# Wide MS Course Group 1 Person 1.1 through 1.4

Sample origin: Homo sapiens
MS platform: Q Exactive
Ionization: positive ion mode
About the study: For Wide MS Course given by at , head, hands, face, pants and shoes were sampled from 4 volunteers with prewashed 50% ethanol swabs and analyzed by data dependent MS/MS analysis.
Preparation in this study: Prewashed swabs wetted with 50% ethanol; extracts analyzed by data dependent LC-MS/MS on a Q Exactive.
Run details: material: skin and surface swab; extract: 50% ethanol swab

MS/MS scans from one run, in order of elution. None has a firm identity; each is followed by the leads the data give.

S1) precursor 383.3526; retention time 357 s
**50-100%** 109.1015 [C8H13+]
**20-50%** 338.3414
**5-20%** 81.0705 [C6H9+], 83.0861 [C6H11+], 92.0531, 95.0860 [C7H11+], 97.1016 [C7H13+], 110.1049, 111.1184, 127.1134, 135.1185, 160.9492, 303.3039, 321.3148 [C22H41O+], 339.3460
**0-5%** 85.0771, 85.1024, 93.0710, 97.0660 [C6H9O+], 107.0867, 111.0819, 114.0929, 121.1029, 123.1177, 125.0972, 149.1340, 308.9042, 336.9017
Interpretation: C24H47O3+; most likely C24H46O3 as [M+H]+. No structure assigned.

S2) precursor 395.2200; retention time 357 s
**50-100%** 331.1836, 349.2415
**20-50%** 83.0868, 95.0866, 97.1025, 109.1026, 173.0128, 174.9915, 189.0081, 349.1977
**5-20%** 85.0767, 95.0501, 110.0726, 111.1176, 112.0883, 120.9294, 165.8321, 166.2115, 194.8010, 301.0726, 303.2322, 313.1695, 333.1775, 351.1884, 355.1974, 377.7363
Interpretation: Low-mass fragments fit 111.1176 C8H15+, 85.0767 C4H9N2+.

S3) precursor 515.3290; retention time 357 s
**50-100%** 347.1402 [C19H24O4P+], 403.2029 [C23H32O4P+]
**20-50%** 291.0779 [C15H16O4P+], 404.2067, 459.2655 [C27H40O4P+]
**5-20%** 197.0360 [C9H10O3P+], 292.0813, 348.1438, 460.2689, 515.3270 [C31H48O4P+ (precursor)]
**0-5%** 85.0774, 215.0464, 253.1015, 291.0472, 329.1355, 331.1505, 347.0800, 385.1985, 387.2077, 404.1559, 405.2135, 441.2618, 459.2048, 461.2776
Interpretation: C31H48O4P+; most likely C31H47O4P as [M+H]+. No structure assigned.
Possible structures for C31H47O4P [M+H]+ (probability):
CC(=O)CP(=O)(Oc1ccc(C(C)(C)C)cc1C(C)(C)C)Oc1ccc(C(C)(C)C)cc1C(C)(C)C (in silico) 6%
CC(C)(C)c1cc2c(c(C(C)(C)C)c1)OP(=O)(O)Oc1c(cc(C(C)(C)C)cc1C(C)(C)C)CCC2 6%
not listed 88%
